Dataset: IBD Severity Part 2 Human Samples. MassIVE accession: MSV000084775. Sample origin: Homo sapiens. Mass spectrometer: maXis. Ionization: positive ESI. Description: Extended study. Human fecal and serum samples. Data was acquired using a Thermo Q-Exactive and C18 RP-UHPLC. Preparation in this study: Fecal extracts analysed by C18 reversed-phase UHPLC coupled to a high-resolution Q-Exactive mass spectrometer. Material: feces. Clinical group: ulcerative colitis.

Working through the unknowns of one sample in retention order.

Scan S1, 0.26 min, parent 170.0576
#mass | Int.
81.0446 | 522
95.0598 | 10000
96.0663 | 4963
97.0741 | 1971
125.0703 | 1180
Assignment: Low-mass fragments fit 81.0446 C4H5N2+.

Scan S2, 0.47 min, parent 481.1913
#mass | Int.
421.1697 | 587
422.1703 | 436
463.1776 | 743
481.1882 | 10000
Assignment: Likely formula C18H34O13 ([M+Na]+, ion C18H34NaO13+). A better scan would help confirm this.
Fragment ions: 481.1882 C18H34NaO13+ precursor | 463.1776 C18H32NaO12+ loss of H2O | 421.1697 C18H29O11+ loss of H5NaO2

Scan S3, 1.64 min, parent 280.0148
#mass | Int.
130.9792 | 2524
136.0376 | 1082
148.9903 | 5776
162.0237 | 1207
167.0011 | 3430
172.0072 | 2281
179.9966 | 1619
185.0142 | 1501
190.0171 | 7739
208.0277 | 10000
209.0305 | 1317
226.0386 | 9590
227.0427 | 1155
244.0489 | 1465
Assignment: Likely metal adduct ion.

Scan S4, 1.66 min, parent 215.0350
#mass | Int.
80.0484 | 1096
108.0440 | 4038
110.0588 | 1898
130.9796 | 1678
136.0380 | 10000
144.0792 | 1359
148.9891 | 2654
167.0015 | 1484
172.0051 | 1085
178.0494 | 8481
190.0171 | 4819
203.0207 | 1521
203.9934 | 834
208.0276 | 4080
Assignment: Reads as calcium adduct ion (CaC6H11N2O4+).

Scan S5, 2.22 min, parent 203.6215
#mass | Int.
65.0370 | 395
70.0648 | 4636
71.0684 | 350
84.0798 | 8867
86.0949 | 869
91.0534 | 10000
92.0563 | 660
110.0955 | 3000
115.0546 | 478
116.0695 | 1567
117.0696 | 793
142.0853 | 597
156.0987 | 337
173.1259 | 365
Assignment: Unassigned.

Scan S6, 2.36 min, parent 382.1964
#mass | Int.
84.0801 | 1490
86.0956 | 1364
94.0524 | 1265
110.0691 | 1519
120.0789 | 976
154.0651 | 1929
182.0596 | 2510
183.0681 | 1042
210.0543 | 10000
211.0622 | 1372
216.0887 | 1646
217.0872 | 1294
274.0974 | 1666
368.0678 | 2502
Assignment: Low-mass fragments fit 86.0956 C5H12N+, 84.0801 C5H10N+.

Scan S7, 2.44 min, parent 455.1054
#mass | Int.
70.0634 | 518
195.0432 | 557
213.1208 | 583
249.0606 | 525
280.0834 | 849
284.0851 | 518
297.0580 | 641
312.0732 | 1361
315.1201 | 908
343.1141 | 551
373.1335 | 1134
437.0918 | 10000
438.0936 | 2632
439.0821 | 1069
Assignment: Tentative composition C23H21Cl2N4O2+.
Fragment ions: 439.0821 C23H19Cl2N3O2+• | 437.0918 C23H19Cl2N4O+ loss of H2O | 373.1335 C23H20ClN3+• | 315.1201 C19H15N4O+ loss of C4H6Cl2O | 312.0732 C16H13ClN4O+• | 280.0834 C13H15ClN3O2+ loss of C10H6ClN

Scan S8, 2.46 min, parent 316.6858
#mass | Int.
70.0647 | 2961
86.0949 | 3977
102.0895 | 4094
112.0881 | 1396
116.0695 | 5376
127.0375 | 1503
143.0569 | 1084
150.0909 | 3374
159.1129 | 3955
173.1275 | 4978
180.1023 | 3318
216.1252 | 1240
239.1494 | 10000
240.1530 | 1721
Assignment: Low-mass fragments fit 116.0695 C5H10NO2+, 86.0949 C5H12N+, 70.0647 C4H8N+.

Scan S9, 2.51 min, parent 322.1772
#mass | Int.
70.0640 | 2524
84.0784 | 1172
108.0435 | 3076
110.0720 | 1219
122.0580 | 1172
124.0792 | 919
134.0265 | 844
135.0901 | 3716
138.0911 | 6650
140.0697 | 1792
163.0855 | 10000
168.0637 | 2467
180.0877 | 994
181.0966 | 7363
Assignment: Low-mass fragments fit 138.0911 C8H12NO+, 70.0640 C4H8N+. Candidate ion formulas, none certain: C16H24N3O4+, score 0.40.

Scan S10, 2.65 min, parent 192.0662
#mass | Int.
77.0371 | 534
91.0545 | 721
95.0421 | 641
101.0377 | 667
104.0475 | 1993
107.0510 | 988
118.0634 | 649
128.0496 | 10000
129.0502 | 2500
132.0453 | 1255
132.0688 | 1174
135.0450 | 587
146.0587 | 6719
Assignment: Likely (2-oxo-2,3-dihydro-1H-indol-3-yl)acetic acid, O=C(O)CC1C(O)=Nc2ccccc21 (C10H9NO3, [M+H]+). Class: Indoles and derivatives.
Ranked candidates for C10H9NO3 [M+H]+: (2-oxo-2,3-dihydro-1H-indol-3-yl)acetic acid, O=C(O)CC1C(O)=Nc2ccccc21 0.85 | none of these 0.15
Fragment ions: 146.0587 C9H8NO+ loss of CH2O2 | 128.0496 C9H6N+ loss of CH2O2 + H2O | 118.0634 C8H8N+ loss of C2H2O3 | 101.0377 C8H5+ loss of C2H5NO3 | 91.0545 C7H7+ benzyl/tropylium | 77.0371 C6H5+ phenyl

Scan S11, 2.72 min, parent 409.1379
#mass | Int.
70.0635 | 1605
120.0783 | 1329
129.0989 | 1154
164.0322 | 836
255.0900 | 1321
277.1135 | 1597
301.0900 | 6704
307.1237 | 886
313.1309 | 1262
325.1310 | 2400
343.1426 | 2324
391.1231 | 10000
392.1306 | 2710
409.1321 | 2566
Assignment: Neutral losses: H2O to 391.1231. Candidate ion formulas, none certain: C20H20F3N2O4+, score 0.24.

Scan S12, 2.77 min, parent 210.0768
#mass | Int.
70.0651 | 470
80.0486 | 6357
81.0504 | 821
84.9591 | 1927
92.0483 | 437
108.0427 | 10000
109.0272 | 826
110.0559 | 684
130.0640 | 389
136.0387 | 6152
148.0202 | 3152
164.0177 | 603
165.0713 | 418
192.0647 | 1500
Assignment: Tentatively 2-hydroxy-5-(propanoylamino)benzoic acid, CCC(=O)Nc1ccc(O)c(C(=O)O)c1 (C10H11NO4, [M+H]+). Class: Benzene and substituted derivatives.
Ranked candidates for C10H11NO4 [M+H]+: 2-hydroxy-5-(propanoylamino)benzoic acid, CCC(=O)Nc1ccc(O)c(C(=O)O)c1 0.60 | none of these 0.40
Fragment ions: 192.0647 C10H10NO3+ loss of H2O | 136.0387 C7H6NO2+ loss of C3H6O2 | 109.0272 C6H5O2+ loss of C4H7NO2 | 108.0427 C6H6NO+ loss of C4H6O3 | 92.0483 C6H6N+ loss of C4H6O4 | 80.0486 C5H6N+ loss of C5H6O4 | 70.0651 C4H8N+ loss of C6H4O4

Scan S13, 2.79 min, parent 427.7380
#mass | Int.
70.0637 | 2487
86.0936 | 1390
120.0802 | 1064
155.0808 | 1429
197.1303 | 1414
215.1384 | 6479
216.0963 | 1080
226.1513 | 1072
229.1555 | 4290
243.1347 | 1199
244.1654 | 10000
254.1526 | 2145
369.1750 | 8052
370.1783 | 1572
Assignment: Low-mass fragments fit 120.0802 C8H10N+, 70.0637 C4H8N+.

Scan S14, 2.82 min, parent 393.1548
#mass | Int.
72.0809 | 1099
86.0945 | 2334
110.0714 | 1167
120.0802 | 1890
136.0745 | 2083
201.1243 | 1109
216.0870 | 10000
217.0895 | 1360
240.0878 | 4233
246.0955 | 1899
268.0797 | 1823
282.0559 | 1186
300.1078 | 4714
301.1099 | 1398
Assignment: Tentatively COC(=O)NC(C(=O)OC)C(O)Cc1c(C)nc2n(C)c3nc[nH]c3c(=O)n12 (C16H20N6O6, [M+H]+).
Ranked candidates for C16H20N6O6 [M+H]+: COC(=O)NC(C(=O)OC)C(O)Cc1c(C)nc2n(C)c3nc[nH]c3c(=O)n12 0.51 | none of these 0.49
Fragment ions: 300.1078 C14H14N5O3+ loss of C2H7NO3 | 282.0559 C10H10N4O6+• | 216.0870 C10H10N5O+ loss of C6H11NO5 | 201.1243 C12H15N3+• | 136.0745 C8H10NO+ | 120.0802 C8H10N+ | 110.0714 C5H8N3+ | 72.0809 C4H10N+

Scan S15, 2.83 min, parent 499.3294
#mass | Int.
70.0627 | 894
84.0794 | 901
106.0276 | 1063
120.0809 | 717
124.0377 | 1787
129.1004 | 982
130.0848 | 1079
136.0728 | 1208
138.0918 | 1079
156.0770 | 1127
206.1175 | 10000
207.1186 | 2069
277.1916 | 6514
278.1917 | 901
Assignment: Tentative composition C28H43N4O4+.
Ranked candidates: O=C(CCc1ccccc1O)NCCCNCCCCNCCCNC(=O)CCc1ccccc1O as [M+H]+ 0.23 | CCC1CN2CCc3cc(OC)c(OC)cc3C2CN1CC1NCCc2cc(OC)c(OC)cc21 as [M+NH4]+ 0.03 | none of these 0.74
Fragment ions: 277.1916 C21H25+ | 206.1175 C12H16NO2+ | 130.0848 C6H12NO2+ | 129.1004 C6H13N2O+ | 124.0377 C6H6NO2+ | 120.0809 C8H10N+ | 106.0276 C6H4NO+ | 84.0794 C5H10N+

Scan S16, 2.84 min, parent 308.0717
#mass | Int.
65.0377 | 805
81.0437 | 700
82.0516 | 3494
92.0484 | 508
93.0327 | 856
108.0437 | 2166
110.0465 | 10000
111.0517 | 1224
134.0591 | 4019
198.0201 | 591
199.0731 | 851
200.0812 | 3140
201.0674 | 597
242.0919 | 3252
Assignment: Tentatively N-[4-[(3-hydroxy-2-pyridinyl)sulfamoyl]phenyl]acetamide, CC(=O)Nc1ccc(S(=O)(=O)Nc2ncccc2O)cc1 (C13H13N3O4S, [M+H]+). Class: Benzene and substituted derivatives.
Ranked candidates for C13H13N3O4S [M+H]+: N-[4-[(3-hydroxy-2-pyridinyl)sulfamoyl]phenyl]acetamide, CC(=O)Nc1ccc(S(=O)(=O)Nc2ncccc2O)cc1 0.62 | N-[4-[(5-hydroxy-2-pyridinyl)sulfamoyl]phenyl]acetamide, CC(=O)Nc1ccc(S(=O)(=O)Nc2ccc(O)cn2)cc1 0.08 | none of these 0.30
Fragment ions: 242.0919 C13H12N3O2+ loss of H2O2S | 200.0812 C11H10N3O+ loss of C2H4O3S | 198.0201 C8H8NO3S+ loss of C5H6N2O | 134.0591 C8H8NO+ loss of C5H6N2O3S | 110.0465 C5H6N2O+• | 108.0437 C6H6NO+ | 93.0327 C6H5O+ | 92.0484 C6H6N+ | 81.0437 C4H5N2+ | 65.0377 C5H5+

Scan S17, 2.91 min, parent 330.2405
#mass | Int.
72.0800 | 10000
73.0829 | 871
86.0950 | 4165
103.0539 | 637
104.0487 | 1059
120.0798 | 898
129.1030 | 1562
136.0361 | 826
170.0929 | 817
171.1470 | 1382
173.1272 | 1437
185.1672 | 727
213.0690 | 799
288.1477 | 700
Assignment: Likely formula C16H31N3O4 ([M+H]+, ion C16H32N3O4+).
Ranked candidates for C16H31N3O4 [M+H]+: Val-Val-Ile, CCC(C)C(NC(=O)C(NC(=O)C(N)C(C)C)C(C)C)C(=O)O 0.28 | Leu-Val-Val, CC(C)CC(N)C(=O)NC(C(=O)NC(C(=O)O)C(C)C)C(C)C 0.10 | Val-Ile-Val, CCC(C)C(NC(=O)C(N)C(C)C)C(=O)NC(C(=O)O)C(C)C 0.09 | Ile-Val-Val, CCC(C)C(N)C(=O)NC(C(=O)NC(C(=O)O)C(C)C)C(C)C 0.06 | Val-Leu-Val, CC(C)CC(NC(=O)C(N)C(C)C)C(=O)NC(C(=O)O)C(C)C 0.05 | none of these 0.42
Fragment ions: 173.1272 C8H17N2O2+ loss of C8H15NO2 | 171.1470 C9H19N2O+ loss of C7H13NO3 | 120.0798 C8H10N+ | 104.0487 C7H6N+ | 103.0539 C8H7+ | 86.0950 C5H12N+ | 72.0800 C4H10N+

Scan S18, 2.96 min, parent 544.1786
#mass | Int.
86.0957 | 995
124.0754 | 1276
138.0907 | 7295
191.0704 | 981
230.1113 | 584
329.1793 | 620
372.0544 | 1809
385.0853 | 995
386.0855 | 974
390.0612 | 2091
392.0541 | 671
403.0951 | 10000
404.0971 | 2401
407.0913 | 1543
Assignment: Low-mass fragments fit 124.0754 C7H10NO+, 86.0957 C5H12N+.

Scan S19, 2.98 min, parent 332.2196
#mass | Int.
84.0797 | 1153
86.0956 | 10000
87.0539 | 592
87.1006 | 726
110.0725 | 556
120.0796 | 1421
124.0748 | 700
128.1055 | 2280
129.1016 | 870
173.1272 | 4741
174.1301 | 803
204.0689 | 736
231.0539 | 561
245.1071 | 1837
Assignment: Tentative composition C15H30N3O5+.
Ranked candidates for C15H29N3O5 [M+H]+: Ser-Leu-Leu, CC(C)CC(NC(=O)C(CC(C)C)NC(=O)C(N)CO)C(=O)O 0.10 | Leu-Ser-Leu, CC(C)CC(N)C(=O)NC(CO)C(=O)NC(CC(C)C)C(=O)O 0.06 | Ser-Leu-Ile, CCC(C)C(NC(=O)C(CC(C)C)NC(=O)C(N)CO)C(=O)O 0.05 | Ser-Ile-Ile, CCC(C)C(NC(=O)C(NC(=O)C(N)CO)C(C)CC)C(=O)O 0.04 | Leu-Ser-Ile, CCC(C)C(NC(=O)C(CO)NC(=O)C(N)CC(C)C)C(=O)O 0.04 | none of these 0.71
Fragment ions: 173.1272 C8H17N2O2+ loss of C7H13NO3 | 129.1016 C6H13N2O+ | 128.1055 C7H14NO+ | 124.0748 C7H10NO+ | 120.0796 C8H10N+ | 87.0539 C3H7N2O+ | 86.0956 C5H12N+ | 84.0797 C5H10N+

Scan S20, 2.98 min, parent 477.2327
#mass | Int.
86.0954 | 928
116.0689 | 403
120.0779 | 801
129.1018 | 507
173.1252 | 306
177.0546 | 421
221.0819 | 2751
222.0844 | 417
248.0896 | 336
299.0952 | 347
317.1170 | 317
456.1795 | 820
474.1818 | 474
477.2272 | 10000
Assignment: Low-mass fragments fit 116.0689 C5H10NO2+, 86.0954 C5H12N+.

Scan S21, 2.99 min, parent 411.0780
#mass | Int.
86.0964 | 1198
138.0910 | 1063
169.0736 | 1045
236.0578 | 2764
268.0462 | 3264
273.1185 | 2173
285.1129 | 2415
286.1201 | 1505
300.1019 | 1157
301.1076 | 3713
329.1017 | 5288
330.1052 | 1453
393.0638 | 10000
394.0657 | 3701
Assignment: Tentative composition C19H15N4O5S+.
Fragment ions: 393.0638 C19H13N4O4S+ loss of H2O | 329.1017 C19H13N4O2+ loss of H2O3S | 301.1076 C18H13N4O+ loss of CH2O4S | 286.1201 C18H14N4+• | 285.1129 C18H13N4+ loss of CH2O5S | 268.0462 C14H8N2O4+• | 236.0578 C14H8N2O2+•

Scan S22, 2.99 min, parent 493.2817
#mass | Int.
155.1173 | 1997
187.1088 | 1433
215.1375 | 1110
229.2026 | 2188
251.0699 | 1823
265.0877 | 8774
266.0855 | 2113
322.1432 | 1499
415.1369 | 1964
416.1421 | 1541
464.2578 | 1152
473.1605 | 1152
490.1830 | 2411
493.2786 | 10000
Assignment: [M+H]+ of C28H36N4O4; a weak lead is O=C1C2c3cc(ccc3OC2c2ccc(O)cc2)C2CC(O)=NCCCN1CCCCNCCCN2 or something close to it. A better scan would help confirm this.
Ranked candidates for C28H36N4O4 [M+H]+: O=C1C2c3cc(ccc3OC2c2ccc(O)cc2)C2CC(O)=NCCCN1CCCCNCCCN2 0.28 | O=C1CC2NCCCNCCCCN(CCCN1)C(=O)C=Cc1ccc(O)c(c1)Oc1ccc2cc1 0.10 | O=C1CC2NCCCNCCCCN(CCCN1)C(=O)C1c3c(cccc32)OC1c1ccc(O)cc1 0.09 | O=C1CC2NCCCCNCCCN(CCCN1)C(=O)C1c3cc2ccc3OC1c1ccc(O)cc1 0.05 | none of these 0.48
Fragment ions: 493.2786 C28H37N4O4+ precursor | 322.1432 C20H20NO3+ loss of C8H17N3O | 265.0877 C20H11N+• | 251.0699 C16H11O3+ | 215.1375 C10H19N2O3+ | 187.1088 C11H13N3+• | 155.1173 C8H15N2O+

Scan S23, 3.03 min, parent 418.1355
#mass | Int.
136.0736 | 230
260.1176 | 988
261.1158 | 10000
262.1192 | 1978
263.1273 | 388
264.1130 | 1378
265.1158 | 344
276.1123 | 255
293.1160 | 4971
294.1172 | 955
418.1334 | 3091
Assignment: No annotation.

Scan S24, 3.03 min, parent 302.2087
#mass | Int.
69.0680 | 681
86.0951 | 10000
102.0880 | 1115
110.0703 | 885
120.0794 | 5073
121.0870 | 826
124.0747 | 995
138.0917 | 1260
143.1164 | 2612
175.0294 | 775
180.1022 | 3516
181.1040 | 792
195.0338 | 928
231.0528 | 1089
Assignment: Likely formula C14H27N3O4 ([M+H]+, ion C14H28N3O4+). A better scan would help confirm this.
Fragment ions: 143.1164 C7H15N2O+ loss of C7H13NO3 | 124.0747 C7H10NO+ loss of C7H18N2O3 | 120.0794 C8H10N+ loss of C6H18N2O4 | 110.0703 C5H8N3+ loss of C9H20O4 | 86.0951 C5H12N+

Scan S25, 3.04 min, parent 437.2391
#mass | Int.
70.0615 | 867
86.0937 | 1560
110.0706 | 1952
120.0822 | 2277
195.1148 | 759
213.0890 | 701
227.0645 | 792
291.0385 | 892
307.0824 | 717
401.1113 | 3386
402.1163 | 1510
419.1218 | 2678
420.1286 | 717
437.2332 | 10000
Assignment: No confident match or formula.

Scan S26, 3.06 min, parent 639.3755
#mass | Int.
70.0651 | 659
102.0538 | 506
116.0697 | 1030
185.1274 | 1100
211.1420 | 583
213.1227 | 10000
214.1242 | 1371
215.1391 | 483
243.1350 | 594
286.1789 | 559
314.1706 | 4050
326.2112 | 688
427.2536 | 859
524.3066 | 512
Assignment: Likely formula C30H50N6O9 ([M+H]+, ion C30H51N6O9+). Class: Polypeptides.
Fragment ions: 524.3066 C25H42N5O7+ loss of C5H9NO2 | 326.2112 C21H28NO2+ | 286.1789 C18H24NO2+ | 215.1391 C10H19N2O3+ | 213.1227 C10H17N2O3+ | 211.1420 C11H19N2O2+ | 185.1274 C9H17N2O2+ | 116.0697 C5H10NO2+ | 102.0538 C4H8NO2+ | 70.0651 C4H8N+

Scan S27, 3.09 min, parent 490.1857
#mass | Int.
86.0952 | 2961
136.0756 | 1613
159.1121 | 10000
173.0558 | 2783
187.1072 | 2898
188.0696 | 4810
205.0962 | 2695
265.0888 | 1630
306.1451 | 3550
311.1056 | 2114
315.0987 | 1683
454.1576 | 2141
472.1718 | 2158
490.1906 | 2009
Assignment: Neutral losses: H2O to 472.1718, 2 H2O to 454.1576. Low-mass fragments fit 136.0756 C8H10NO+, 86.0952 C5H12N+. Candidate ion formulas, none certain: C23H28N3O9+, score 0.22.

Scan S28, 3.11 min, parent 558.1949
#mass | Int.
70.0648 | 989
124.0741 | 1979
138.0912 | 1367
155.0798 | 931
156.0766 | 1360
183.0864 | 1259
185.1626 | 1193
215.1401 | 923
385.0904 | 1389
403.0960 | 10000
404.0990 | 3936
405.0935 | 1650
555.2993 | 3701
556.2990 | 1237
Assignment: Low-mass fragments fit 138.0912 C8H12NO+, 70.0648 C4H8N+.

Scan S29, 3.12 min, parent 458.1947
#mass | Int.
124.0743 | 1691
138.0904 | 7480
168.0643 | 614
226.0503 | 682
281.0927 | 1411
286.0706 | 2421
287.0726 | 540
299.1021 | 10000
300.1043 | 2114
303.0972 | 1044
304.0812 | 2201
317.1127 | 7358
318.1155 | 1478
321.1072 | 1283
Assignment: Tentative composition C23H28N3O7+.
Fragment ions: 321.1072 C15H17N2O6+ loss of C8H11NO | 317.1127 C16H17N2O5+ loss of C7H11NO2 | 304.0812 C15H14NO6+ loss of C8H14N2O | 303.0972 C15H15N2O5+ loss of C8H13NO2 | 299.1021 C16H15N2O4+ loss of C7H13NO3 | 286.0706 C15H12NO5+ loss of C8H16N2O2 | 281.0927 C21H13O+ loss of C2H15N3O6 | 168.0643 C8H10NO3+ | 138.0904 C8H12NO+ | 124.0743 C7H10NO+
